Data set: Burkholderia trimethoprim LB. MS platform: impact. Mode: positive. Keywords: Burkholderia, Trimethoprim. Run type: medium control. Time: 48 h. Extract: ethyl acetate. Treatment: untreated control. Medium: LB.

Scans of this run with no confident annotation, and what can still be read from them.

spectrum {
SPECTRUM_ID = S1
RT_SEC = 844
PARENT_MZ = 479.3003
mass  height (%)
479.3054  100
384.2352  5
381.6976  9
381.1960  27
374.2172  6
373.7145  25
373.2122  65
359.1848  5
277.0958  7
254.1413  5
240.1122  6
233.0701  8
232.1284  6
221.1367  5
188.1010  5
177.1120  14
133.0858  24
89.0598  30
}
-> Low-mass fragments fit 133.0858 C6H13O3+, 89.0598 C4H9O2+. Often a marker: 133.0858 (polyethylene glycol unit), 89.0598 (polyethylene glycol unit); isomers are possible. No formula scored well. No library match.

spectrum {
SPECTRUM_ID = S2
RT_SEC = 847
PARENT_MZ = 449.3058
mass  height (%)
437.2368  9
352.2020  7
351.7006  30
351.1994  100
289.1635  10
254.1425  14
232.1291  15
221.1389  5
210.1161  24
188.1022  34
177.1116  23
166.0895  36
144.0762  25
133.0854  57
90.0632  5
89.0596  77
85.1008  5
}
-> Low-mass fragments fit 144.0762 C5H10N3O2+, 133.0854 C6H13O3+, 89.0596 C4H9O2+, 85.1008 C6H13+. Often a marker: 133.0854 (polyethylene glycol unit), 89.0596 (polyethylene glycol unit); isomers are possible. No formula scored well. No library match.

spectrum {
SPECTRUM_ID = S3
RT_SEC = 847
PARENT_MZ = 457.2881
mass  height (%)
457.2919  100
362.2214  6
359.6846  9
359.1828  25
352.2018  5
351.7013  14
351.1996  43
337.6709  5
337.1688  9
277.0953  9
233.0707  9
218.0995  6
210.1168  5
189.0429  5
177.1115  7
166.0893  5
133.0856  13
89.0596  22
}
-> Low-mass fragments fit 133.0856 C6H13O3+, 89.0596 C4H9O2+. Often a marker: 133.0856 (polyethylene glycol unit), 89.0596 (polyethylene glycol unit); isomers are possible. Tentative formulas, best first: C21H46O8P+ (score 0.22, explains 52%). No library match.

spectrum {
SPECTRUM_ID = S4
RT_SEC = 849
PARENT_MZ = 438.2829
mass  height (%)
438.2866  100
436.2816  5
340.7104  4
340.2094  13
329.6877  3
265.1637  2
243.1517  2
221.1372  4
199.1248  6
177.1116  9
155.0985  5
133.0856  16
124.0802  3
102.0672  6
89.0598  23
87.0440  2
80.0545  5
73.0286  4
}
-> Low-mass fragments fit 133.0856 C6H13O3+, 89.0598 C4H9O2+, 87.0440 C4H7O2+, 73.0286 C3H5O2+. Often a marker: 133.0856 (polyethylene glycol unit), 89.0598 (polyethylene glycol unit); isomers are possible. No formula scored well. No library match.

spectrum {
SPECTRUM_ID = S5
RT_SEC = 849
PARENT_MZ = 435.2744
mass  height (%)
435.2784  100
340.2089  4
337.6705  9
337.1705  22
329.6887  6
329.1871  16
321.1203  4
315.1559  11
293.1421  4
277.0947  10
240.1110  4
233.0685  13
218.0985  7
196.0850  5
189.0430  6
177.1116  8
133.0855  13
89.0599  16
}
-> Low-mass fragments fit 133.0855 C6H13O3+, 89.0599 C4H9O2+. Often a marker: 133.0855 (polyethylene glycol unit), 89.0599 (polyethylene glycol unit); isomers are possible. No formula scored well. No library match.

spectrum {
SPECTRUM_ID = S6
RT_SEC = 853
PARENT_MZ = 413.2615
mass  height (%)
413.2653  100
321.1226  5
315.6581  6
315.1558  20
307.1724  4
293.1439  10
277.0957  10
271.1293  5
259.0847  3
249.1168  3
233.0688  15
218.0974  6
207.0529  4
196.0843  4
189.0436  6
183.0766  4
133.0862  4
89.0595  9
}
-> Low-mass fragments fit 133.0862 C6H13O3+, 89.0595 C4H9O2+. Often a marker: 133.0862 (polyethylene glycol unit), 89.0595 (polyethylene glycol unit); isomers are possible. No formula scored well. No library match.

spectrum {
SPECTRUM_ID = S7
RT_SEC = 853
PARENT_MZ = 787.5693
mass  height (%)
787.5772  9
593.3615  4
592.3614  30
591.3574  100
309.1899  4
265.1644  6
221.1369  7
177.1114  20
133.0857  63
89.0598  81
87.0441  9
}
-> Low-mass fragments fit 133.0857 C6H13O3+, 89.0598 C4H9O2+, 87.0441 C4H7O2+. Often a marker: 133.0857 (polyethylene glycol unit), 89.0598 (polyethylene glycol unit); isomers are possible. No formula scored well. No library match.

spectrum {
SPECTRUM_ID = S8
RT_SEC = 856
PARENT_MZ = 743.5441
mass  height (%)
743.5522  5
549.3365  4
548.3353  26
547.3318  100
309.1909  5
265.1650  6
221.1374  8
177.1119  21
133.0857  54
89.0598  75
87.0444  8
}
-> C38H79O13+; most likely C38H78O13 as [M+H]+. No structure assigned. Class: Organooxygen compounds.
Peak assignments: 87.0444 = C4H7O2+; 89.0598 = C4H9O2+; 133.0857 = C6H13O3+; 177.1119 = C8H17O4+; 221.1374 = C10H21O5+; 265.1650 = C12H25O6+; 309.1909 = C14H29O7+; 547.3318 = C24H51O13+ (loss of C14H28); 743.5522 = C38H79O13+ precursor
